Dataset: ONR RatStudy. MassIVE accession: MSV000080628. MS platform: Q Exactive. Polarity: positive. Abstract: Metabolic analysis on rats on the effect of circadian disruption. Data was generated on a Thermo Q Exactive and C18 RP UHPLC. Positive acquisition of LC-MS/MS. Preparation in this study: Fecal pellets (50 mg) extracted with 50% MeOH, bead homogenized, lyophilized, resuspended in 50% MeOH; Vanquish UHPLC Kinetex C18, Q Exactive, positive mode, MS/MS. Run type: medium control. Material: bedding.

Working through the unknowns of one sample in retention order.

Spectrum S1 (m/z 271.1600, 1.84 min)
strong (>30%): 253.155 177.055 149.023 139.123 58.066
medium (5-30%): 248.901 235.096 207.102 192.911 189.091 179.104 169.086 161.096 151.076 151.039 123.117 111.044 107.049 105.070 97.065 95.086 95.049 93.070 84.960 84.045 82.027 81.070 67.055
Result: By mass alone: 139.123 C8H15N2+, 84.045 C4H6NO+, 67.055 C5H7+, 58.066 C3H8N+. Often a marker: 84.045 (glutamate or glutamine fragment); isomers are possible. No formula scored well. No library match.

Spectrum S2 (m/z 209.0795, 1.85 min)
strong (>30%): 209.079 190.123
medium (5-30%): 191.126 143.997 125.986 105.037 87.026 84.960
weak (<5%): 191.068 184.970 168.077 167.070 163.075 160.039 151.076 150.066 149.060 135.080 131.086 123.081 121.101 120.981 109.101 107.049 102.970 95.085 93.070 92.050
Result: Precursor loses H2O to 191.068. By mass alone: 131.086 C10H11+, 121.101 C9H13+, 109.101 C8H13+, 95.085 C7H11+, 93.070 C7H9+, 92.050 C6H6N+. No formula scored well. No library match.

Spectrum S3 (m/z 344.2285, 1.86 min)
strong (>30%): 327.201 [C14H31O8+ loss of NH3] 211.144 133.086 [C6H13O3+] 89.060 [C4H9O2+]
medium (5-30%): 328.204 193.134 177.112 [C8H17O4+ loss of C6H17NO4] 107.049 [C7H7O+]
weak (<5%): 283.175 [C12H27O7+ loss of C2H7NO]
Result: Tentatively heptaethylene glycol, OCCOCCOCCOCCOCCOCCOCCO (C14H30O8, [M+NH4]+). Class: Organooxygen compounds.
Chance of each structure for C14H30O8 [M+NH4]+: heptaethylene glycol, OCCOCCOCCOCCOCCOCCOCCO (0.68); other (0.32)

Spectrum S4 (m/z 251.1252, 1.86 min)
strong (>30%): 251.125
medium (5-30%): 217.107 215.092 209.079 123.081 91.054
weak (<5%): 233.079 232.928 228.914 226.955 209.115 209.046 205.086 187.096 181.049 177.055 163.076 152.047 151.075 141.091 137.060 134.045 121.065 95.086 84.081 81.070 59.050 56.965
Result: Precursor loses C2H2O to 209.115, C3H6 to 209.079. By mass alone: 95.086 C7H11+, 84.081 C5H10N+, 81.070 C6H9+, 59.050 C3H7O+. Often a marker: 84.081 (lysine or pipecolate immonium); isomers are possible. No formula scored well. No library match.

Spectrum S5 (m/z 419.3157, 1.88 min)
strong (>30%): 149.024 [C8H5O3+] 133.050 [C5H9O4+] 115.039 [C5H7O3+] 97.029 [C5H5O2+] 91.054 [C7H7+] 87.044 [C4H7O2+] 85.101 [C6H13+] 85.029 [C4H5O2+] 71.086 [C5H11+] 57.070 [C4H9+]
medium (5-30%): 259.082 253.107 175.075 [C11H11O2+] 156.139 150.026 147.045 [C9H7O2+] 145.050 [C6H9O4+] 127.039 [C6H7O3+] 107.049 [C7H7O+] 73.029 [C3H5O2+] 72.089 69.034 [C4H5O+]
weak (<5%): 361.301 137.059 105.070 [C8H9+] 57.034
Result: C26H43O4+; most likely C26H42O4 as [M+H]+. No structure assigned.
Chance of each structure for C26H42O4 [M+H]+: Diisononyl phthalate, CC(C)CCCCCCOC(=O)c1ccccc1C(=O)OCCCCCCC(C)C (0.14); other (0.86)

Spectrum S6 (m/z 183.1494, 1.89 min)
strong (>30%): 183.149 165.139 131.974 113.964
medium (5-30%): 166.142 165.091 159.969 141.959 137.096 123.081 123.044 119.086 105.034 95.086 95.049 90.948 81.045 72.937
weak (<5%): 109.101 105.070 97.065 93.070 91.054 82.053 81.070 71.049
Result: Best ion formula, uncertain: C10H19N2O+. Much of the strong signal is not assigned to this ion.

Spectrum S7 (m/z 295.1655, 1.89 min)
strong (>30%): 295.164 [C15H23N2O4+ (precursor)] 277.155 [C15H21N2O3+ loss of H2O]
medium (5-30%): 278.158 277.105 261.133
weak (<5%): 273.065 263.140 263.091 259.145 255.054 254.911 249.160 [C14H21N2O2+ loss of CH2O2] 231.150 213.113 204.076 151.075 [C9H11O2+ loss of C6H12N2O2] 133.066 130.065 123.081 [C8H11O+ loss of C7H12N2O3] 117.055 [C5H9O3+ loss of C10H14N2O] 99.043 [C5H7O2+ loss of C10H16N2O2] 95.085 87.044 85.028 81.070 [C6H9+] 73.029
Result: C15H23N2O4+; most likely C15H22N2O4 as [M+H]+. No structure assigned.

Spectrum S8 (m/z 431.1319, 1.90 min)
strong (>30%): 431.131 [C20H24NaO9+ (precursor)] 175.037 [C8H8NaO3+]
medium (5-30%): 401.121 [C19H22NaO8+ loss of CH2O] 236.066 201.052 [C10H10NaO3+] 176.040
weak (<5%): 402.124 218.055 187.037
Result: C20H24NaO9+; most likely C20H24O9 as [M+Na]+. No structure assigned.
Chance of each structure for C20H24O9 [M+Na]+: COc1cc(C(=O)C(CO)Oc2ccc(C(O)C(O)CO)cc2OC)ccc1O (in silico) (0.15); other (0.85)

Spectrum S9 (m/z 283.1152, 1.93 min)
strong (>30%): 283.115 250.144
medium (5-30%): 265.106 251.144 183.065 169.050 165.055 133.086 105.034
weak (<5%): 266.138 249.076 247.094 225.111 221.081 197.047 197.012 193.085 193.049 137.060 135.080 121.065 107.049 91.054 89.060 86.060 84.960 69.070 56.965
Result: Best ion formula, uncertain: C12H20NaO6+. Another ion of the same compound would help confirm this.

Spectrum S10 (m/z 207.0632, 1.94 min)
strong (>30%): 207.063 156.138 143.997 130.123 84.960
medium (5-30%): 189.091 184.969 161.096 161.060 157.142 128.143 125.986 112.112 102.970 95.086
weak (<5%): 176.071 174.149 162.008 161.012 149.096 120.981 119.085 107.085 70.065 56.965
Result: Composition C9H12NaO4+; not identified further. A better scan would help confirm this. Much of the strong signal is not assigned to this ion.

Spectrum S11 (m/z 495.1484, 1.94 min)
strong (>30%): 495.147 [C21H28NaO12+ (precursor)] 331.100 [C12H20NaO9+ loss of C9H8O3]
medium (5-30%): 332.103 86.060
weak (<5%): 193.880 185.042 [C6H10NaO5+] 179.071 [C10H11O3+] 159.135 115.889 84.955
Result: [M+Na]+ of C21H28O12; a weak lead is CC1OC(OCC2OC(OC(=O)C=Cc3ccc(O)cc3)C(O)C(O)C2O)C(O)C(O)C1O or something close to it.
Chance of each structure for C21H28O12 [M+Na]+: CC1OC(OCC2OC(OC(=O)C=Cc3ccc(O)cc3)C(O)C(O)C2O)C(O)C(O)C1O (0.31); other (0.69)

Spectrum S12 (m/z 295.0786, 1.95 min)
strong (>30%): 295.078 [C12H16NaO7+ (precursor)]
medium (5-30%): 263.053 [C11H12NaO6+ loss of CH4O]
weak (<5%): 278.075 [C12H15NaO6+•] 277.105 277.069 [C12H14NaO6+ loss of H2O] 277.038 273.065 267.099 241.106 235.058 [C10H12NaO5+ loss of C2H4O2] 231.027 220.035 [C9H9NaO5+•] 213.113 203.031 [C9H8NaO4+ loss of C3H8O3] 195.102 160.140 149.096 [C10H13O+ loss of C2H3NaO6] 149.072 139.075 [C8H11O2+ loss of C4H5NaO5] 137.060 [C8H9O2+ loss of C4H7NaO5] 133.065 [C9H9O+ loss of C3H7NaO6] 129.091 [C7H13O2+ loss of C5H3NaO5] 121.064 [C8H9O+ loss of C4H7NaO6] 99.044 [C5H7O2+ loss of C7H9NaO5] 96.045 95.086 [C7H11+ loss of C5H5NaO7] 56.965 55.019 [C3H3O+]
Result: Best ion formula, uncertain: C12H16NaO7+.

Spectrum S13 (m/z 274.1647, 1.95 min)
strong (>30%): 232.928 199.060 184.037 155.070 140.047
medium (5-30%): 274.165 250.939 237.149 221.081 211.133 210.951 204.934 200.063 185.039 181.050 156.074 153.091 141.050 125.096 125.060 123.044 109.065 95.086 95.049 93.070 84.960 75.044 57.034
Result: Composition C13H24NO5+; not identified further. A better scan would help confirm this.

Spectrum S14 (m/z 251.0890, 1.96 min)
strong (>30%): 251.089 [C11H16NaO5+ (precursor)]
medium (5-30%): 233.079 [C11H14NaO4+ loss of H2O] 232.097 215.091 [C10H15O5+ loss of CHNa] 186.091 179.070 [C10H11O3+ loss of CH5NaO2] 151.075 [C9H11O2+ loss of C2H5NaO3] 56.965
weak (<5%): 234.149 233.099 232.929 214.087 210.951 208.945 205.086 197.081 [C10H13O4+ loss of CH3NaO] 187.111 163.076 [C10H11O2+ loss of CH5NaO3] 152.047 [C8H8O3+•] 145.101 137.060 [C8H9O2+ loss of C3H7NaO3] 107.049 [C7H7O+ loss of C4H9NaO4] 95.086 [C7H11+ loss of C4H5NaO5] 91.054 [C7H7+ loss of C4H9NaO5] 85.065 [C5H9O+ loss of C6H7NaO4] 84.960 81.070 [C6H9+ loss of C5H7NaO5] 59.050 [C3H7O+ loss of C8H9NaO4]
Result: Best ion formula, uncertain: C11H16NaO5+.

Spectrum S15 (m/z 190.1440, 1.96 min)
strong (>30%): 167.977 139.982 84.081 [C5H10N+ loss of C4H10O3] 84.045 [C4H6NO+ loss of C5H14O2] 72.045 [C3H6NO+ loss of C6H14O2] 58.029 [C2H4NO+ loss of C7H16O2] 56.050 [C3H6N+ loss of C6H14O3]
medium (5-30%): 190.144 [C9H20NO3+ (precursor)] 166.981 163.075 159.049 145.065 131.085 129.115 128.107 [C7H14NO+ loss of C2H6O2] 123.081 [C8H11O+ loss of CH9NO2] 121.966 116.966 109.101 [C8H13+ loss of CH7NO3] 105.963 102.055 [C4H8NO2+ loss of C5H12O] 95.085 [C7H11+ loss of C2H9NO3] 93.070 [C7H9+ loss of C2H11NO3] 85.029 [C4H5O2+ loss of C5H15NO] 74.060 [C3H8NO+ loss of C6H12O2] 71.086 [C5H11+ loss of C4H9NO3] 67.055 [C5H7+ loss of C4H13NO3] 56.965
Result: C9H20NO3+; most likely C9H19NO3 as [M+H]+. No structure assigned.

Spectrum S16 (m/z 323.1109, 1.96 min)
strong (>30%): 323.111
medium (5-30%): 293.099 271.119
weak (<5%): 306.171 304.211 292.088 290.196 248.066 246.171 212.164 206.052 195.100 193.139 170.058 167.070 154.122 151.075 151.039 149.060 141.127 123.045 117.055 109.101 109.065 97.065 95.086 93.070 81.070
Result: By mass alone: 123.045 C7H7O2+, 117.055 C5H9O3+, 109.101 C8H13+, 109.065 C7H9O+, 95.086 C7H11+, 93.070 C7H9+, 81.070 C6H9+. No formula scored well. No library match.

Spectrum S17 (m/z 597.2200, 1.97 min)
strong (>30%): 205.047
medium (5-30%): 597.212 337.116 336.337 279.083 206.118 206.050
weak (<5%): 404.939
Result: Formula candidates: C32H34N2NaO8+ 0.16. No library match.

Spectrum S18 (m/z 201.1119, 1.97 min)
strong (>30%): 165.091 [C10H13O2+ loss of 2 H2O] 158.961 146.961 137.096 [C9H13O+ loss of CH2O2 + H2O] 135.946 128.951 119.086 [C9H11+ loss of CH6O4]
medium (5-30%): 201.112 [C10H17O4+ (precursor)] 184.133 183.102 [C10H15O3+ loss of H2O] 176.981 155.974 155.107 [C9H15O2+ loss of CH2O2] 153.956 147.080 [C10H11O+ loss of 3 H2O] 142.122 123.080 [C8H11O+ loss of C2H6O3] 120.089 109.101 [C8H13+ loss of C2H4O4] 105.070 [C8H9+ loss of C2H8O4] 95.086 [C7H11+ loss of C3H6O4] 93.070 [C7H9+ loss of C3H8O4] 91.054 [C7H7+ loss of C3H10O4] 88.969 85.029 [C4H5O2+ loss of C6H12O2] 83.049 [C5H7O+ loss of C5H10O3] 81.070 [C6H9+ loss of C4H8O4] 55.935
Result: C10H17O4+; most likely C10H16O4 as [M+H]+. No structure assigned.

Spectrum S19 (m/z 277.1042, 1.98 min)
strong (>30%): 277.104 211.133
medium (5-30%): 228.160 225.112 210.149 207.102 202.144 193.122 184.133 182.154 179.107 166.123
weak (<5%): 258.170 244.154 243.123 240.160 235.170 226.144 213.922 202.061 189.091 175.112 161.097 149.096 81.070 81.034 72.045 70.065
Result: Best ion formula, uncertain: C13H18NaO5+. Another ion of the same compound would help confirm this. Much of the strong signal is not assigned to this ion.
